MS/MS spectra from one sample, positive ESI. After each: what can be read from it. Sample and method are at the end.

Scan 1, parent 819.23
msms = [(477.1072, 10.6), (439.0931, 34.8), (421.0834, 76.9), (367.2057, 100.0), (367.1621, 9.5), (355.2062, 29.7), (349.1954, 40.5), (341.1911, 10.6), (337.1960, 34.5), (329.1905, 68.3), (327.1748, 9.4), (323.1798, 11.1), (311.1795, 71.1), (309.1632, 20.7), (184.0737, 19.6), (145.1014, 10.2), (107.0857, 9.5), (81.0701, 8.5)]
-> Low-mass fragments fit 145.1014 C11H13+, 107.0857 C8H11+, 81.0701 C6H9+. tR 493 s.

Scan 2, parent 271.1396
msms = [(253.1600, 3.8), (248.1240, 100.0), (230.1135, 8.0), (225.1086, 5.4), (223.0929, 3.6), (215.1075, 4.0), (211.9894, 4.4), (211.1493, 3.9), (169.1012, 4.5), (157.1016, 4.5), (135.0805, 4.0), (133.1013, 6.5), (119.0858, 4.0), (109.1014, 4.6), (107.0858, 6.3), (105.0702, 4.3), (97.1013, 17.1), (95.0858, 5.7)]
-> No annotation. tR 497 s.

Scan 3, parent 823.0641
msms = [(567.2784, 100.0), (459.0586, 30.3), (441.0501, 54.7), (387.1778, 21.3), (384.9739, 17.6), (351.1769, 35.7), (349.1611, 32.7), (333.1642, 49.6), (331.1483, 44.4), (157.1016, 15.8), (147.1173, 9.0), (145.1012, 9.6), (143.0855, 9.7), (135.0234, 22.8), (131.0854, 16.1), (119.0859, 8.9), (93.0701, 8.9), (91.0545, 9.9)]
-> Low-mass fragments fit 157.1016 C12H13+, 147.1173 C11H15+, 145.1012 C11H13+, 143.0855 C11H11+, 131.0854 C10H11+, 119.0859 C9H11+, 93.0701 C7H9+, 91.0545 C7H7+. tR 501 s.

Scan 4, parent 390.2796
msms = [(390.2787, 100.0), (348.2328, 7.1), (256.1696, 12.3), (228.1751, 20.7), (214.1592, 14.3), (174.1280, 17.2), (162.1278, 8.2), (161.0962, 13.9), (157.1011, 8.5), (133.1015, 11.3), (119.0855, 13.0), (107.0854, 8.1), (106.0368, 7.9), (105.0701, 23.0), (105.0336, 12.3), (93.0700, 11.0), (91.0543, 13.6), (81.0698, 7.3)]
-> Low-mass fragments fit 174.1280 C12H16N+, 162.1278 C11H16N+, 157.1011 C12H13+, 133.1015 C10H13+, 119.0855 C9H11+, 107.0854 C8H11+, 105.0701 C8H9+, 93.0700 C7H9+, 91.0543 C7H7+, 81.0698 C6H9+. Often a marker: 91.0543 (benzyl or tropylium); isomers are possible. tR 502 s.

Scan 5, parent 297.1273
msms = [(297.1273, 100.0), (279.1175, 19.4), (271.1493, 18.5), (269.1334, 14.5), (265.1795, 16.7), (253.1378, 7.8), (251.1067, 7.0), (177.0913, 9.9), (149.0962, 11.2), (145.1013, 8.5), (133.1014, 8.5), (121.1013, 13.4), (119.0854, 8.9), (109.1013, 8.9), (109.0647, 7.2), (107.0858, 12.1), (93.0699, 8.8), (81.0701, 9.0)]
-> Low-mass fragments fit 149.0962 C10H13O+, 145.1013 C11H13+, 133.1014 C10H13+, 121.1013 C9H13+, 119.0854 C9H11+, 109.1013 C8H13+, 109.0647 C7H9O+, 107.0858 C8H11+, 93.0699 C7H9+, 81.0701 C6H9+. tR 504 s.

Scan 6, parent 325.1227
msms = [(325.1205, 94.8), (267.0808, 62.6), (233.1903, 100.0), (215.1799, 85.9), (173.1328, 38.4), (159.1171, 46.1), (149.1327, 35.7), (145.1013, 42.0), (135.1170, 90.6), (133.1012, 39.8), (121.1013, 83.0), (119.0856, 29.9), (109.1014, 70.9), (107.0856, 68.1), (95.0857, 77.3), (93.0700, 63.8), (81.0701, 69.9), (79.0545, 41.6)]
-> Low-mass fragments fit 173.1328 C13H17+, 159.1171 C12H15+, 149.1327 C11H17+, 145.1013 C11H13+, 135.1170 C10H15+, 133.1012 C10H13+, 121.1013 C9H13+, 119.0856 C9H11+, 109.1014 C8H13+, 107.0856 C8H11+, 95.0857 C7H11+, 93.0700 C7H9+, 81.0701 C6H9+, 79.0545 C6H7+. tR 504 s.

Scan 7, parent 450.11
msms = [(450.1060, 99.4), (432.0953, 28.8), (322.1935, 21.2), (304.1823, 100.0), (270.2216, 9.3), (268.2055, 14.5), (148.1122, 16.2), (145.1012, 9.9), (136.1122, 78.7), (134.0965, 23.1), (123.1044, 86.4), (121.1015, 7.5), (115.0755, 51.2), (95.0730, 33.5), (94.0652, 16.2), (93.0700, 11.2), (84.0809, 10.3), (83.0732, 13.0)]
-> Low-mass fragments fit 148.1122 C10H14N+, 145.1012 C11H13+, 136.1122 C9H14N+, 134.0965 C9H12N+, 121.1015 C9H13+, 115.0755 C6H11O2+, 94.0652 C6H8N+, 93.0700 C7H9+, 84.0809 C5H10N+. tR 507 s.

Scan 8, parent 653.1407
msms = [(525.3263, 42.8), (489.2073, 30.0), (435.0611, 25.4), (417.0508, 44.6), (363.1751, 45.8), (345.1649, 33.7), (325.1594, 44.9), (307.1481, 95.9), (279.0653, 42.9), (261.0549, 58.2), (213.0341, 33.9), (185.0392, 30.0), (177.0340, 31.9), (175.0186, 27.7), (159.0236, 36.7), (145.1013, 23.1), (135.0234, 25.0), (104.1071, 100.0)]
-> Low-mass fragments fit 145.1013 C11H13+, 104.1071 C5H14NO+. Often a marker: 104.1071 (choline); isomers are possible. tR 508 s.

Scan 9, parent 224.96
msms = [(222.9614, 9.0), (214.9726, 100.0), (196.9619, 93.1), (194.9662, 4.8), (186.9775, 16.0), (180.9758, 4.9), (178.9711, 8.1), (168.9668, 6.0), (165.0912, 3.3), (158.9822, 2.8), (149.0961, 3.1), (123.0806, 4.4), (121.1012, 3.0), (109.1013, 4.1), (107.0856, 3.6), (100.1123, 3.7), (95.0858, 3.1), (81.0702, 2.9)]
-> Reads as inorganic or metal-containing ion. tR 512 s.

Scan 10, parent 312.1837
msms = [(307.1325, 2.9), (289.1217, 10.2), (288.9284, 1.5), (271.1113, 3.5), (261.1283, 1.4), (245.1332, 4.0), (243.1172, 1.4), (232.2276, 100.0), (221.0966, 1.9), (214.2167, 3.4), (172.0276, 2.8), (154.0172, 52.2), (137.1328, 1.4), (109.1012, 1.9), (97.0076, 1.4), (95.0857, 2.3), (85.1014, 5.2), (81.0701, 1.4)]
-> Low-mass fragments fit 85.1014 C6H13+. tR 514 s.

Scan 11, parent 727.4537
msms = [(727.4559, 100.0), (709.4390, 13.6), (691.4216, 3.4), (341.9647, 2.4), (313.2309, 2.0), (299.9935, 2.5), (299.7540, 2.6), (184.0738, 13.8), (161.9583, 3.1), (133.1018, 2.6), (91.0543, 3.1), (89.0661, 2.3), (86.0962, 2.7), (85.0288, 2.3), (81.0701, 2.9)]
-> Low-mass fragments fit 133.1018 C10H13+, 91.0543 C7H7+, 86.0962 C5H12N+, 85.0288 C4H5O2+, 81.0701 C6H9+. Often a marker: 91.0543 (benzyl or tropylium); isomers are possible. tR 514 s.

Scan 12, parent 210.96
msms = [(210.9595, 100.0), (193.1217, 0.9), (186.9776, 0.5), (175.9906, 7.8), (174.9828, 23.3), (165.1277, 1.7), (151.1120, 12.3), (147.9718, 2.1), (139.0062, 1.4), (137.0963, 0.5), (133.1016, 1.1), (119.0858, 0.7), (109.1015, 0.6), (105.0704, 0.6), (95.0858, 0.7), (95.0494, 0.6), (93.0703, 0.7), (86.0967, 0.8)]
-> Not annotated. tR 523 s.

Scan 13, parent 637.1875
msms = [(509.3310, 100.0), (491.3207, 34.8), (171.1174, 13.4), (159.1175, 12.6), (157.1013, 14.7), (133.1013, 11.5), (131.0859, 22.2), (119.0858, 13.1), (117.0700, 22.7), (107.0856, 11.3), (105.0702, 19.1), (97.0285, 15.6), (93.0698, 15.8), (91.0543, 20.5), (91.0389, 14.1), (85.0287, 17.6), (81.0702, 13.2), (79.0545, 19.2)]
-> Low-mass fragments fit 171.1174 C13H15+, 159.1175 C12H15+, 157.1013 C12H13+, 133.1013 C10H13+, 131.0859 C10H11+, 119.0858 C9H11+, 117.0700 C9H9+, 107.0856 C8H11+, 105.0702 C8H9+, 97.0285 C5H5O2+, 93.0698 C7H9+, 91.0543 C7H7+, 91.0389 C3H7O3+, 85.0287 C4H5O2+, 81.0702 C6H9+, 79.0545 C6H7+. Often a marker: 91.0543 (benzyl or tropylium); isomers are possible. tR 529 s.

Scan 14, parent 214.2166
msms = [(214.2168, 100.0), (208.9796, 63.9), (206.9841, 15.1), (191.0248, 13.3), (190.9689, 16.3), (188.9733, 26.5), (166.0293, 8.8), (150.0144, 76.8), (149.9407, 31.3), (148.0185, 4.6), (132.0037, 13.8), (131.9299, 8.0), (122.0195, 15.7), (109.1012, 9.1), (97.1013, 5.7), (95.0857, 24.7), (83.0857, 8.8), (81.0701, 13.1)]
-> Low-mass fragments fit 97.1013 C7H13+, 83.0857 C6H11+. tR 529 s.

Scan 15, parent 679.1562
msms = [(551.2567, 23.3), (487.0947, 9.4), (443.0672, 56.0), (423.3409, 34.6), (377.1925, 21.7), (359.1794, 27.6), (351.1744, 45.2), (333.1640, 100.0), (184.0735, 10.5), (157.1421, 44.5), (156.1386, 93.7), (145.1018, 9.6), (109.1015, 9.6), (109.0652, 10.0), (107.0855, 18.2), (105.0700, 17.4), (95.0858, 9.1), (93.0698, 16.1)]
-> Low-mass fragments fit 156.1386 C9H18NO+, 145.1018 C11H13+, 109.1015 C8H13+, 109.0652 C7H9O+, 107.0855 C8H11+, 105.0700 C8H9+, 95.0858 C7H11+, 93.0698 C7H9+. tR 529 s.

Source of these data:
Species named by the depositors: Pseudonitzschia
Mass spectrometer: Q-Exactive
Material: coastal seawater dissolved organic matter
Extract: unfiltered
Setting: coastal seawater site
Data set: Pseudonitzschia Metabolomes
